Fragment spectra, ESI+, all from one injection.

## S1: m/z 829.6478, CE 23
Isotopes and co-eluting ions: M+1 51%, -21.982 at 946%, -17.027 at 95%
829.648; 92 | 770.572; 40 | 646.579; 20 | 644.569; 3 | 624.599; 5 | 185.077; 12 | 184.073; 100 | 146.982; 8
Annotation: Best ion formula, uncertain: C47H91NO8P+. Retention 8.3 min.

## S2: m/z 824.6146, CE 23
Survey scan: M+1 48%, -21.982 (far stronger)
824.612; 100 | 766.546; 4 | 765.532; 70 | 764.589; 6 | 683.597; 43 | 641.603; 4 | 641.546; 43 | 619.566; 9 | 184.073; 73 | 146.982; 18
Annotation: Best ion formula, uncertain: C45H88NNaO8P+. Retention 8.3 min.
Annotated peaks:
824.612: C45H88NNaO8P+ (precursor)
641.546: C40H74NaO4+
619.566: C40H75O4+
146.982: C2H5NaO4P+

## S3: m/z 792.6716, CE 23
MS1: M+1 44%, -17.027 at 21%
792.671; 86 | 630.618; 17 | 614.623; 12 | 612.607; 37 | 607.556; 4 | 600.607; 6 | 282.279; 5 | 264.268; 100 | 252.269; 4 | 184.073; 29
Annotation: A weak lead: HexCer 42:2;O2, C48H91NO8, [M+H-H2O]+. Retention 8.3 min.
Annotated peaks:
792.671: C48H90NO7+ (precursor)
630.618: C42H80NO2+
614.623: C42H80NO+
612.607: C42H78NO+
600.607: C41H78NO+
282.279: C18H36NO+
264.268: C18H34N+
184.073: C9H12O4+•

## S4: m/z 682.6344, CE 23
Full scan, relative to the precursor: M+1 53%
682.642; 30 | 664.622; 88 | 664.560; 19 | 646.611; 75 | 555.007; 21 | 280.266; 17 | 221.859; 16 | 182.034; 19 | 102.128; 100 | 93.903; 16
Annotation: A weak lead: Cer 42:1;O4, C42H83NO5, [M+H]+. Retention 8.3 min.
Annotated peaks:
682.642: C42H84NO5+ (precursor)
664.622: C42H82NO4+ loss of H2O
102.128: C6H16N+

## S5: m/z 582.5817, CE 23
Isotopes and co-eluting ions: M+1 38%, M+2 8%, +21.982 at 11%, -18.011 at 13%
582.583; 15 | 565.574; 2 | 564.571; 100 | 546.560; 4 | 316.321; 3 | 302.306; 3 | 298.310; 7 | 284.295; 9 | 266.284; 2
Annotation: A weak lead: Cer 37:0;O2, C37H75NO3, [M+H]+. Retention 8.3 min.
Annotated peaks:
582.583: C37H76NO3+ (precursor)
564.571: C37H74NO2+ loss of H2O
298.310: C19H40NO+
284.295: C18H38NO+

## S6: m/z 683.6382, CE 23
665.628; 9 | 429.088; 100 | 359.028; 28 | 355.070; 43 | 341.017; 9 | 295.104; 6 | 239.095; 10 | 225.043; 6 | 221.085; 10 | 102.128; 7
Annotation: Ion formula C42H84NO5+; adduct and structure open. What was isolated is the M+1 isotope of that ion. The spectrum may be mixed. Retention 8.3 min.

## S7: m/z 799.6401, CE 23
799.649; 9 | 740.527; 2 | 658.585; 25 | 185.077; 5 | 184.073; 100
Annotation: Lipid PC O-38:3 (C46H88NO7P, [M+H]+); chains and positions are not fixed. What was isolated is the M+1 isotope of that ion. The spectrum may be mixed. Retention 8.3 min.

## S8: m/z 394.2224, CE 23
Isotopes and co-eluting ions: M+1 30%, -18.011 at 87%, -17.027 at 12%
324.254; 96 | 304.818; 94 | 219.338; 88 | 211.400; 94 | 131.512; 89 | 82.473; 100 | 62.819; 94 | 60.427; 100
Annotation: Best ion formula, uncertain: C21H32NO6+. This scan alone may not settle the call. Retention 8.4 min.

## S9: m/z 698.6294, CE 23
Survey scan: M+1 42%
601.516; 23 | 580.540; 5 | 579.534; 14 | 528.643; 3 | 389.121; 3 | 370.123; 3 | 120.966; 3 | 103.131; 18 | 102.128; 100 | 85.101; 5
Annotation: Best ion formula, uncertain: C42H84NO6+. Retention 8.4 min.
Annotated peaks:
579.534: C37H71O4+
102.128: C6H16N+
85.101: C6H13+

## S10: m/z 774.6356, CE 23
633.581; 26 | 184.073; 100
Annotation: C44H89NO7P+; most likely C44H88NO7P as [M+H]+. No structure assigned. This scan alone may not settle the call. The spectrum may be mixed. Retention 8.4 min.
Annotated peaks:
633.581: C41H77O4+
184.073: C5H15NO4P+

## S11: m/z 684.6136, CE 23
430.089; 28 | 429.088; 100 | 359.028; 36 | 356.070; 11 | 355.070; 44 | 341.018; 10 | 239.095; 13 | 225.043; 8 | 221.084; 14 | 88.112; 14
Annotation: Likely siloxane background ion. The spectrum may be mixed. Retention 8.4 min.

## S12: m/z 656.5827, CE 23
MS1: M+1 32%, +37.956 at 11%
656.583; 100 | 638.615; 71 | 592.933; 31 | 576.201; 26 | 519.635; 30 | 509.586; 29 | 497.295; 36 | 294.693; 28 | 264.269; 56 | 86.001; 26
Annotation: Ion formula C39H78NO6+; adduct and structure open. This scan alone may not settle the call. Some main peaks are unassigned, so the spectrum may be mixed. Retention 8.4 min.

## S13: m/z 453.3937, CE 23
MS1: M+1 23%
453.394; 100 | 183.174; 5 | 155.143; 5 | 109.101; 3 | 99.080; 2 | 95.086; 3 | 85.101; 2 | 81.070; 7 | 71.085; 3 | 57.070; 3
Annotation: Best ion formula, uncertain: C28H53O4+. Retention 8.4 min.
Annotated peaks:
453.394: C28H53O4+ (precursor)
183.174: C12H23O+
155.143: C10H19O+
109.101: C8H13+
99.080: C6H11O+
95.086: C7H11+
85.101: C6H13+
81.070: C6H9+
71.085: C5H11+
57.070: C4H9+

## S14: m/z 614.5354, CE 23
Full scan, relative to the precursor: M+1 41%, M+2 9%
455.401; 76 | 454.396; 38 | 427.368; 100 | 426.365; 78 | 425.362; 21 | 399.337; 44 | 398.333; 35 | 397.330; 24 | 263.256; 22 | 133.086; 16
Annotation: Ion formula C36H72NO6+; adduct and structure open. This scan alone may not settle the call. Retention 8.4 min.

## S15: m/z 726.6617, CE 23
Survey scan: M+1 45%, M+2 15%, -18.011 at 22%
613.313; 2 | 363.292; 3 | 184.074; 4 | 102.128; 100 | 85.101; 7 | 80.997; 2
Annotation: Best ion formula, uncertain: C44H88NO6+. Retention 8.4 min.
Annotated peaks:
85.101: C6H13+

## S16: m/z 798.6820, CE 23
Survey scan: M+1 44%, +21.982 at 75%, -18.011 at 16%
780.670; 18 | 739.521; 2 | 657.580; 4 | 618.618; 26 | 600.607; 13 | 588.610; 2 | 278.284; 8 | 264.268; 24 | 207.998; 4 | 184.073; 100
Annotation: Neutral losses: H2O to 780.670, C6H12O6 to 618.618. Retention 8.5 min.

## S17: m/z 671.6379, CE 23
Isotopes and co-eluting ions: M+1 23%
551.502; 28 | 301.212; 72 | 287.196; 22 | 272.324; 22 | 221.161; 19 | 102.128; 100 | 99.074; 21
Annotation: Best ion formula, uncertain: C41H84NO5+. What was isolated is the M+1 isotope of that ion. Retention 8.5 min.

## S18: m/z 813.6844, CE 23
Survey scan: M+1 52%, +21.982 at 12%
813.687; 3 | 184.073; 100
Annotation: Likely the lipid SM 42:2;O2 (C47H93N2O6P, [M+H]+). Retention 8.5 min.
Annotated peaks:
813.687: C47H94N2O6P+ (precursor)
184.073: C5H15NO4P+

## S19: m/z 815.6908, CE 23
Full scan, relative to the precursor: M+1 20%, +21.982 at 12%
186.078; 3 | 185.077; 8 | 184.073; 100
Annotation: Likely the lipid SM 42:2;O2 (C47H93N2O6P, [M+H]+). What was isolated is the M+2 isotope of that ion. Retention 8.5 min.

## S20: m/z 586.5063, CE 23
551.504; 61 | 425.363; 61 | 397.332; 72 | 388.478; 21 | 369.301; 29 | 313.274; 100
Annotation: Best ion formula, uncertain: C34H68NO6+. The spectrum may be mixed. Retention 8.5 min.
Annotated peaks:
425.363: C26H49O4+
397.332: C24H45O4+
313.274: C19H37O3+

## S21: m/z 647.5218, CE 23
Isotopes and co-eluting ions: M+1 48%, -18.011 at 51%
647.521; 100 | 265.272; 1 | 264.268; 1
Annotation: Ion formula C38H72NaO6+; adduct and structure open. This ion alone may not settle the call. Retention 8.5 min.

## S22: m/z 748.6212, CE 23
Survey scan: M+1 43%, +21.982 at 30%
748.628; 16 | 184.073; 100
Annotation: Likely the lipid PC O-34:0 (C42H86NO7P, [M+H]+). Retention 8.5 min.
Annotated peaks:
748.628: C42H87NO7P+ (precursor)
184.073: C5H15NO4P+

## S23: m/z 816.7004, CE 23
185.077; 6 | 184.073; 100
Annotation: Likely the lipid SM 42:1;O2 (C47H95N2O6P, [M+H]+). What was isolated is the M+1 isotope of that ion. The spectrum may be mixed. Retention 8.5 min.

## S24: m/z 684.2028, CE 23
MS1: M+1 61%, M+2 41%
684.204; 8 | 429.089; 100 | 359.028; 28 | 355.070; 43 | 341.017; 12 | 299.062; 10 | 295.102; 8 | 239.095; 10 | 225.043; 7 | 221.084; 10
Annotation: Likely siloxane background ion. Retention 8.5 min.

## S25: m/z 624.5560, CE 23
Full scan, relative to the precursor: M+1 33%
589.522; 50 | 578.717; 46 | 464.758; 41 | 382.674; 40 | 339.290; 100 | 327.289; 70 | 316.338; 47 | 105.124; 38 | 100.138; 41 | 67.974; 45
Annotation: C38H74NO5+; most likely C38H70O5 as [M+NH4]+. No structure assigned. Some main peaks are unassigned, so the spectrum may be mixed. Retention 8.5 min.

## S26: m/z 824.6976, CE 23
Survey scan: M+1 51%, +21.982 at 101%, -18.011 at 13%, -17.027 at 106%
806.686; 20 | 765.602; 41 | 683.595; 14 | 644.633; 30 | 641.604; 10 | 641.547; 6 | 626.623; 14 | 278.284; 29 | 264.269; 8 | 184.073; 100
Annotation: Neutral losses: H2O to 806.686, C6H12O6 to 644.633. Retention 8.5 min.

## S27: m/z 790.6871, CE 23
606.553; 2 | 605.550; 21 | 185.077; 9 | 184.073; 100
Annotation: Lipid SM 40:0;O2 (C45H93N2O6P, [M+H]+); chains and positions are not fixed. What was isolated is the M+1 isotope of that ion. The spectrum may be mixed. Retention 8.5 min.

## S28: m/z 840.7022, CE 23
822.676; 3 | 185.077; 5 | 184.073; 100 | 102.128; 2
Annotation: Likely the lipid SM 44:3;O2 (C49H95N2O6P, [M+H]+). What was isolated is the M+1 isotope of that ion. The spectrum may be mixed. Retention 8.5 min.

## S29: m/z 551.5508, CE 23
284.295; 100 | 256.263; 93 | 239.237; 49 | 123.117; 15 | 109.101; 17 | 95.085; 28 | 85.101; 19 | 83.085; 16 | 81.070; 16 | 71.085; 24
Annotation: Tentatively N-[(hexadecanoylamino)methyl]octadecanamide, CCCCCCCCCCCCCCCCCC(=O)NCNC(=O)CCCCCCCCCCCCCCC or a related isomer (C35H70N2O2, [M+H]+). The spectrum may be mixed. Retention 8.5 min.
Annotated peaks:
284.295: C18H38NO+
256.263: C16H34NO+
239.237: C16H31O+
123.117: C9H15+
109.101: C8H13+
95.085: C7H11+
85.101: C6H13+
83.085: C6H11+
81.070: C6H9+
71.085: C5H11+
Possible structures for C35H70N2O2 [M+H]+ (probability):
N-[(hexadecanoylamino)methyl]octadecanamide, CCCCCCCCCCCCCCCCCC(=O)NCNC(=O)CCCCCCCCCCCCCCC, p=0.64
something else, p=0.36

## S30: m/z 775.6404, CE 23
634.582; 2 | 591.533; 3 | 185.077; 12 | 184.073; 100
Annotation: Lipid PC O-36:1 (C44H88NO7P, [M+H]+); chains and positions are not fixed. What was isolated is the M+1 isotope of that ion. The spectrum may be mixed. Retention 8.5 min.

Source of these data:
Organism: Homo sapiens
MS platform: Thermo Orbitrap Exploris 240
Study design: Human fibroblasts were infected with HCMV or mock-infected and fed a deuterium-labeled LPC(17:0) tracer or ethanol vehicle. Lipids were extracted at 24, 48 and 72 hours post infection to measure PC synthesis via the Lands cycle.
Material: cultured fibroblast cells
Time: 24 hours post infection
Strain: HFF-hTERT fibroblasts
Treatment: HCMV infection (TB40/E-GFP)
Title: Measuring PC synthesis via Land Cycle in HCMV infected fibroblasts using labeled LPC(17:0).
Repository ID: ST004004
